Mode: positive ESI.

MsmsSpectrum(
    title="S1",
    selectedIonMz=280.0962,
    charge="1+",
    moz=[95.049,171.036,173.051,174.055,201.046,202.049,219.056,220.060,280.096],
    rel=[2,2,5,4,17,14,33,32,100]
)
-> Reads as calcium adduct ion (CaC11H18N3O3+). Retention 8.5 min.

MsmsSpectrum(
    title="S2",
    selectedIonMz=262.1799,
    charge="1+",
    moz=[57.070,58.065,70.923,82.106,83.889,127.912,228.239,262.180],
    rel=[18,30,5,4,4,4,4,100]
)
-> C16H24NO2+; most likely C16H23NO2 as [M+H]+. No structure assigned. This scan alone may not settle the call. Retention 9.1 min.
Peaks:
  262.180: C16H24NO2+ precursor
  58.065: C3H8N+
  57.070: C4H9+

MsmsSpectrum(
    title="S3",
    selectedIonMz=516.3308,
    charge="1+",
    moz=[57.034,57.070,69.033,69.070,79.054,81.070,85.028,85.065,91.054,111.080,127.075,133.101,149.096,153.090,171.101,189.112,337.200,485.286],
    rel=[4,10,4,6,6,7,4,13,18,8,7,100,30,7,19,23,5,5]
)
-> C30H46NO6+; most likely C30H42O6 as [M+NH4]+. No structure assigned. Retention 8.2 min.
Peaks:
  485.286: C29H41O6+
  337.200: C19H29O5+
  189.112: C9H17O4+
  171.101: C9H15O3+
  153.090: C9H13O2+
  149.096: C10H13O+
  133.101: C10H13+
  127.075: C7H11O2+
  111.080: C7H11O+
  91.054: C7H7+
  85.065: C5H9O+
  85.028: C4H5O2+
  81.070: C6H9+
  79.054: C6H7+
  69.070: C5H9+
  69.033: C4H5O+
  57.070: C4H9+
  57.034: C3H5O+

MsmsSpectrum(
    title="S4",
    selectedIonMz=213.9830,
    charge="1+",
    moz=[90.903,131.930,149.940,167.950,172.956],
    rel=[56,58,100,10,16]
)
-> Reads as inorganic or metal-containing ion. Retention 9.1 min.

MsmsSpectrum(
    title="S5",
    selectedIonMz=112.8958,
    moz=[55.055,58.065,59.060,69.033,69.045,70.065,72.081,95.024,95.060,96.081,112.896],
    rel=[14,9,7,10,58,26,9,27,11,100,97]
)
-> Formula: undetermined. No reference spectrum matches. Retention 8.8 min.

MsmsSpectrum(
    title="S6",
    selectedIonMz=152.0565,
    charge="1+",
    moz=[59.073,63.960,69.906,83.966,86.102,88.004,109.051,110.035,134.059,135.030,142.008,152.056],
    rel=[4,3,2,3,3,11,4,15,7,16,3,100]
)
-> The ion is C5H6N5O+. Retention 8.4 min.

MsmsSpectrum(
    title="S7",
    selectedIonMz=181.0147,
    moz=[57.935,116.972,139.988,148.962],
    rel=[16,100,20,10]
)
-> Reads as inorganic or metal-containing ion. Retention 8.3 min.

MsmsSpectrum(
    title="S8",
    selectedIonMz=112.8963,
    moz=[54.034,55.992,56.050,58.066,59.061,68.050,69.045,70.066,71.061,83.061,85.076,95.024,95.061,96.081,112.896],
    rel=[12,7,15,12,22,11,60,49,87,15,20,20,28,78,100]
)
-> Formula: undetermined. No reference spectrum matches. Retention 9.6 min.

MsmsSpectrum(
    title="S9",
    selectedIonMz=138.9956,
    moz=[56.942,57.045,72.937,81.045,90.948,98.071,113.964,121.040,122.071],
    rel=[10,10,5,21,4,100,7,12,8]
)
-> Reads as inorganic or metal-containing ion. This scan alone may not settle the call. Retention 9.2 min.

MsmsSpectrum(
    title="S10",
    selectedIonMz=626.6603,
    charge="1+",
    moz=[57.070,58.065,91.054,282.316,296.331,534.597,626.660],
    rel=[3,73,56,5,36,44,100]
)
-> [M]+ of C44H84N; a weak lead is benzyl-methyl-dioctadecylazanium, CCCCCCCCCCCCCCCCCC[N+](C)(CCCCCCCCCCCCCCCCCC)Cc1ccccc1 or something close to it. Class: Benzene and substituted derivatives. Retention 8.8 min.
Candidates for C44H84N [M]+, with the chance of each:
  67% benzyl-methyl-dioctadecylazanium, CCCCCCCCCCCCCCCCCC[N+](C)(CCCCCCCCCCCCCCCCCC)Cc1ccccc1
  33% something else
Peaks:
  626.660: C44H84N+ precursor
  534.597: C37H76N+
  296.331: C20H42N+
  282.316: C19H40N+
  91.054: C7H7+
  58.065: C3H8N+
  57.070: C4H9+

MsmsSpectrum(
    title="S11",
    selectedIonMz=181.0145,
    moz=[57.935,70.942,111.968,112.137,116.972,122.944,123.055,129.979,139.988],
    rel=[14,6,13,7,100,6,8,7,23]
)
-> Reads as inorganic or metal-containing ion. Retention 8.8 min.

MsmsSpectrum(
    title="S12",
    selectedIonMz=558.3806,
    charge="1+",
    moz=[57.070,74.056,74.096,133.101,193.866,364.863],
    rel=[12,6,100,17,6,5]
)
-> Best ion formula, uncertain: C33H52NO6+. This scan alone may not settle the call. Retention 8.2 min.
Peaks:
  133.101: C10H13+
  74.096: C4H12N+
  57.070: C4H9+

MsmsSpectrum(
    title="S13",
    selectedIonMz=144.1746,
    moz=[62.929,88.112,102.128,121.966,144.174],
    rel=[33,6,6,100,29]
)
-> Best ion formula, uncertain: C9H22N+. Much of the strong signal is not assigned to this ion. Retention 8.9 min.

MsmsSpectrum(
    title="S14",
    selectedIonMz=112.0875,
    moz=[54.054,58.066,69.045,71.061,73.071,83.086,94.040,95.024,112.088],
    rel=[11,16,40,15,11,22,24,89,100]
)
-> By mass alone: 83.086 C6H11+, 71.061 C3H7N2+, 69.045 C3H5N2+, 58.066 C3H8N+. Formula: undetermined. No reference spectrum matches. Retention 9.4 min.

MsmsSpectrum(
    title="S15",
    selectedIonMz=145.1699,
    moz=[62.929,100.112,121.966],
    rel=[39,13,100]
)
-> C8H21N2+; most likely C8H20N2 as [M+H]+. No structure assigned. Much of the strong signal is not assigned to this ion. Retention 9.0 min.

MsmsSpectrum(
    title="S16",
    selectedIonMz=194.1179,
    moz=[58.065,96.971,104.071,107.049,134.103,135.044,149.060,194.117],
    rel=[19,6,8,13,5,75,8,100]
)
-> [M]+ of C11H16NO2; best candidate, uncertain: (4-carboxyphenyl)methyl-trimethylazanium, C[N+](C)(C)Cc1ccc(C(=O)O)cc1. Retention 8.9 min.
Candidates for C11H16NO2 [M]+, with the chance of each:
  56% (4-carboxyphenyl)methyl-trimethylazanium, C[N+](C)(C)Cc1ccc(C(=O)O)cc1
  6% (3-carboxyphenyl)methyl-trimethylazanium, C[N+](C)(C)Cc1cccc(C(=O)O)c1
  38% something else
Peaks:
  194.117: C11H16NO2+ precursor
  149.060: C9H9O2+
  135.044: C8H7O2+
  107.049: C7H7O+
  104.071: C4H10NO2+
  58.065: C3H8N+

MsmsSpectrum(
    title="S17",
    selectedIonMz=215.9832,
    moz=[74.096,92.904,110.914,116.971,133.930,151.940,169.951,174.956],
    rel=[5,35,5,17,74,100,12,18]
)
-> Reads as inorganic or metal-containing ion. Retention 8.4 min.

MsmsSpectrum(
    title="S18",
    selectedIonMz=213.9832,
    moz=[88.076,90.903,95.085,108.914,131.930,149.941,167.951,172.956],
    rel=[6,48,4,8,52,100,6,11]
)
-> Reads as inorganic or metal-containing ion. Retention 8.6 min.

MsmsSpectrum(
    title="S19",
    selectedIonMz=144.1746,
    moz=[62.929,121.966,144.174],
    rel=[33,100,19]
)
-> Best ion formula, uncertain: C9H22N+. Much of the strong signal is not assigned to this ion. Retention 8.2 min.

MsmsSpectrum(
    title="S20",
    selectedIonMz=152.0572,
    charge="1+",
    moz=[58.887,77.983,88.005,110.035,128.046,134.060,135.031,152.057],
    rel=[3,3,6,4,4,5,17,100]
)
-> The ion is C5H6N5O+. Retention 9.1 min.

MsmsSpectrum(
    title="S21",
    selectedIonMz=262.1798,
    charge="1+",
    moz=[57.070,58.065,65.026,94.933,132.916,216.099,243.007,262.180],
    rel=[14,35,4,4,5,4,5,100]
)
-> The ion is C16H24NO2+. Retention 8.7 min.
Candidates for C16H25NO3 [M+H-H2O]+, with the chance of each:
  20% Axomadol, COc1cccc(C2(O)CC(O)CCC2CN(C)C)c1
  80% something else
Peaks:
  262.180: C16H24NO2+ precursor
  65.026: C4H3N+•
  58.065: C3H8N+
  57.070: C4H9+

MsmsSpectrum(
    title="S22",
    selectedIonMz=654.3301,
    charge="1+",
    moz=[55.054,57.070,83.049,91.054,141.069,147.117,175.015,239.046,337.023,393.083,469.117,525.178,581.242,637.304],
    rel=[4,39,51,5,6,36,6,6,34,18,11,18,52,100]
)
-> [M+NH4]+ of C33H50O8P2; best candidate, uncertain: CC(C)(C)c1ccc(OP2(=O)OCC3(CO2)COP(=O)(Oc2ccc(C(C)(C)C)cc2C(C)(C)C)OC3)c(C(C)(C)C)c1. Retention 8.5 min.
Candidates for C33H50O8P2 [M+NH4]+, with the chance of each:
  51% CC(C)(C)c1ccc(OP2(=O)OCC3(CO2)COP(=O)(Oc2ccc(C(C)(C)C)cc2C(C)(C)C)OC3)c(C(C)(C)C)c1
  49% something else
Peaks:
  637.304: C33H51O8P2+
  581.242: C29H43O8P2+
  525.178: C25H35O8P2+
  469.117: C21H27O8P2+
  393.083: C15H23O8P2+
  337.023: C11H15O8P2+
  239.046: C11H12O4P+
  175.015: C6H8O4P+
  147.117: C11H15+
  141.069: C11H9+
  91.054: C7H7+
  83.049: C5H7O+
  57.070: C4H9+
  55.054: C4H7+

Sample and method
Sample origin: Mus musculus
Instrument: Q Exactive
Sample: method: Q Exactive; material: feces; strain: C57BL/6J
Study: Hyperglycemic Gut Antibiotic Resilience
Keywords: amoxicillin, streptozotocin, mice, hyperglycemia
